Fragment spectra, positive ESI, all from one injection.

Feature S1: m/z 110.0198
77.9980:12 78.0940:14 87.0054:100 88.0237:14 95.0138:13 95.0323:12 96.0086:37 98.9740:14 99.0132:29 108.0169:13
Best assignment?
Probably not a sample metabolite as such: magnesium adduct ion, MgC2H7O2Na+. Retention 145 s.

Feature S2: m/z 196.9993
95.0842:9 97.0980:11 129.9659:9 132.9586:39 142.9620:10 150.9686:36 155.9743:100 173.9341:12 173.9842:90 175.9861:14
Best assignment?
Likely inorganic or metal-containing ion. Retention 151 s.

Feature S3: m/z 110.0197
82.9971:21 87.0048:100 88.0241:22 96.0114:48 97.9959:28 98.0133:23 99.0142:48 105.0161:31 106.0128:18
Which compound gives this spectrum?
Probably not a sample metabolite as such: magnesium adduct ion, MgC2H7O2Na+. A better scan would help confirm this. Retention 157 s.

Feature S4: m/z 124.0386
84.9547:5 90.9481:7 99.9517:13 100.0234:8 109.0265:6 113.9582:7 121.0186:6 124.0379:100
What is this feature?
Best ion formula, uncertain: C6H6NO2+. A better scan would help confirm this. Retention 162 s.

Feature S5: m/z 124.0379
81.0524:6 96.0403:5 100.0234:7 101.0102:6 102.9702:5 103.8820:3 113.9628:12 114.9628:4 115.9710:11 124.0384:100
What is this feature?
Composition C6H6NO2+; not identified further. A better scan would help confirm this. Retention 173 s.

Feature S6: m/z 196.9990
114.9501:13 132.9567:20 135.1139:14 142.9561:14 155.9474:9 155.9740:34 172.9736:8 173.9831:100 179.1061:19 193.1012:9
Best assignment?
Likely inorganic or metal-containing ion. A better scan would help confirm this. Retention 180 s.

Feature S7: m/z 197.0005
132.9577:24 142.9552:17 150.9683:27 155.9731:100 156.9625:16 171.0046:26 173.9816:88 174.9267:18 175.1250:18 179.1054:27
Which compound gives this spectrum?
Likely inorganic or metal-containing ion. Retention 181 s.

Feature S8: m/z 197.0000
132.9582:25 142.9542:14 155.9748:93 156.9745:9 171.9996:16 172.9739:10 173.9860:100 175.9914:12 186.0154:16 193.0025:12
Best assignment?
Likely inorganic or metal-containing ion. Retention 182 s.

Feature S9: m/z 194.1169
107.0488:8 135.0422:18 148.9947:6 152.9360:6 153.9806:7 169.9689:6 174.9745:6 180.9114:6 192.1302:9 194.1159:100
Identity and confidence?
Best ion formula, uncertain: C11H16NO2+. A better scan would help confirm this. Retention 183 s.

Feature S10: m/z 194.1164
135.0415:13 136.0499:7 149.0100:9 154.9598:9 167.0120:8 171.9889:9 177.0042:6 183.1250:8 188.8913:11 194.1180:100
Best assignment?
Best ion formula, uncertain: C11H16NO2+. A better scan would help confirm this. Retention 184 s.

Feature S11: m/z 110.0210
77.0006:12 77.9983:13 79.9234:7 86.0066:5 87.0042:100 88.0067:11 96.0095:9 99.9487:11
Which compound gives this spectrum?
Probably not a sample metabolite as such: magnesium adduct ion, MgC2H4N3O+. A better scan would help confirm this. Retention 185 s.

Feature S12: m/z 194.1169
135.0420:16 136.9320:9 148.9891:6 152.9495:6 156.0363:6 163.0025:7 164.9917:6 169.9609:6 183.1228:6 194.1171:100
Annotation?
Composition C11H16NO2+; not identified further. A better scan would help confirm this. Retention 188 s.

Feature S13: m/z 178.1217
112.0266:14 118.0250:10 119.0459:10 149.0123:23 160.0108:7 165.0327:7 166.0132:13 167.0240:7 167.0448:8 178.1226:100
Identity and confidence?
Best ion formula, uncertain: C11H16NO+. A better scan would help confirm this. Retention 197 s.

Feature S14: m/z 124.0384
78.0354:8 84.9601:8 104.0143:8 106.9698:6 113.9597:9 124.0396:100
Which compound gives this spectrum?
Composition C6H6NO2+; not identified further. A better scan would help confirm this. Retention 209 s.

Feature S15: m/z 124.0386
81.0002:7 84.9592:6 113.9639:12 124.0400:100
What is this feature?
Best ion formula, uncertain: C6H6NO2+. A better scan would help confirm this. Retention 223 s.

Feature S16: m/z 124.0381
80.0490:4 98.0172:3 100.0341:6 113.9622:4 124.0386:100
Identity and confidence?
Composition C6H6NO2+; not identified further. A better scan would help confirm this. Retention 230 s.

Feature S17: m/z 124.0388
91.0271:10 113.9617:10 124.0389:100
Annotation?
Composition C6H6NO2+; not identified further. A better scan would help confirm this. Retention 232 s.

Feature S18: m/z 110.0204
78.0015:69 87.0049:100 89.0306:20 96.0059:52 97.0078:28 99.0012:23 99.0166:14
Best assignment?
Probably not a sample metabolite as such: magnesium adduct ion, MgC2H7O2Na+. A better scan would help confirm this. Retention 246 s.

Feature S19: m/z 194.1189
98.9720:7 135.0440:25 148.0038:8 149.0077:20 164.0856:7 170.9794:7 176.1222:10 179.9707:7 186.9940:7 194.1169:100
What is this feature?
Best ion formula, uncertain: C11H16NO2+. A better scan would help confirm this. Retention 247 s.

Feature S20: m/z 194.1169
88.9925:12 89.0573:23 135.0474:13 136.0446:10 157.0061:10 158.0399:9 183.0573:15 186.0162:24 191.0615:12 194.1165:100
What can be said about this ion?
Best ion formula, uncertain: C11H16NO2+. A better scan would help confirm this. Some main peaks are unassigned, so the spectrum may be mixed. Retention 248 s.

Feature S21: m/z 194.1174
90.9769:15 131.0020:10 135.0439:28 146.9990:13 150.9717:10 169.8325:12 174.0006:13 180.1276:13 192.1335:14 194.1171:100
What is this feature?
Best ion formula, uncertain: C11H16NO2+. Retention 249 s.

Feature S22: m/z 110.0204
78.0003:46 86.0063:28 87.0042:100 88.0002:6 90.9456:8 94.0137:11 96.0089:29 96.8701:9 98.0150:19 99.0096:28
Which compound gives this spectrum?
Probably not a sample metabolite as such: magnesium adduct ion, MgC2H7O2Na+. Retention 250 s.

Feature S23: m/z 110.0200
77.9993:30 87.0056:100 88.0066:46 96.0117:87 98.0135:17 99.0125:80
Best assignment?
Probably not a sample metabolite as such: magnesium adduct ion, MgC2H7O2Na+. Retention 256 s.

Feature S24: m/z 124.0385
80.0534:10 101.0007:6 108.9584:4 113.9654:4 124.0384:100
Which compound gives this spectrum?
Composition C6H6NO2+; not identified further. A better scan would help confirm this. Retention 265 s.

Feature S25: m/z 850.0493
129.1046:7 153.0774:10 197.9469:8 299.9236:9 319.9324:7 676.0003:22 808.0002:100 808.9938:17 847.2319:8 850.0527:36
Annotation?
Losses from the precursor: C3H6 to 808.0002. Retention 279 s.

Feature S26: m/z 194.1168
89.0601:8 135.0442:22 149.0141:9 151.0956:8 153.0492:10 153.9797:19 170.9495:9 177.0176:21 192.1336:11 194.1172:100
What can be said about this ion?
Best ion formula, uncertain: C11H16NO2+. A better scan would help confirm this. Retention 281 s.

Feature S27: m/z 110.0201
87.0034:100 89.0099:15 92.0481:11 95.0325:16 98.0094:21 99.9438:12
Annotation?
Probably not a sample metabolite as such: magnesium adduct ion, MgC2H7O2Na+. A better scan would help confirm this. Retention 287 s.

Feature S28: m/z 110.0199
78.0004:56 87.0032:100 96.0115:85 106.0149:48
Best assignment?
Probably not a sample metabolite as such: magnesium adduct ion, MgC2H7O2Na+. A better scan would help confirm this. Retention 289 s.

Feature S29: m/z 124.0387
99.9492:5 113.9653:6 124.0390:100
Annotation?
Best ion formula, uncertain: C6H6NO2+. Retention 297 s.

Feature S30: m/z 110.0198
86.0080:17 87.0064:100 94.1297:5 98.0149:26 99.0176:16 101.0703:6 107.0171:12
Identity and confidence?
Probably not a sample metabolite as such: magnesium adduct ion, MgC2H7O2Na+. A better scan would help confirm this. Retention 304 s.

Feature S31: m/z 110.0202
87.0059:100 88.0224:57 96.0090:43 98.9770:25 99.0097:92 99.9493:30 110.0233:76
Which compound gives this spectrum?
Probably not a sample metabolite as such: magnesium adduct ion, MgC2H7O2Na+. A better scan would help confirm this. Retention 323 s.

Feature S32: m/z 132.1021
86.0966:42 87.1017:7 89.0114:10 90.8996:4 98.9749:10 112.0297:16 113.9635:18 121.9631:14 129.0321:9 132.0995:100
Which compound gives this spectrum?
Losses from the precursor: CH2O2 to 86.0966. Retention 325 s.

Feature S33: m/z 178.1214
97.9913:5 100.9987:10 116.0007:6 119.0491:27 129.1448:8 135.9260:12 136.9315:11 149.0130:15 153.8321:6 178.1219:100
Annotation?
Best ion formula, uncertain: C11H16NO+. A better scan would help confirm this. Retention 338 s.

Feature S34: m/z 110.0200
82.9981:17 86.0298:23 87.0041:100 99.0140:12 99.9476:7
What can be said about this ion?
Probably not a sample metabolite as such: magnesium adduct ion, MgC2H7O2Na+. A better scan would help confirm this. Retention 344 s.

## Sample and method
Instrument: maXis
Run type: blank
Study: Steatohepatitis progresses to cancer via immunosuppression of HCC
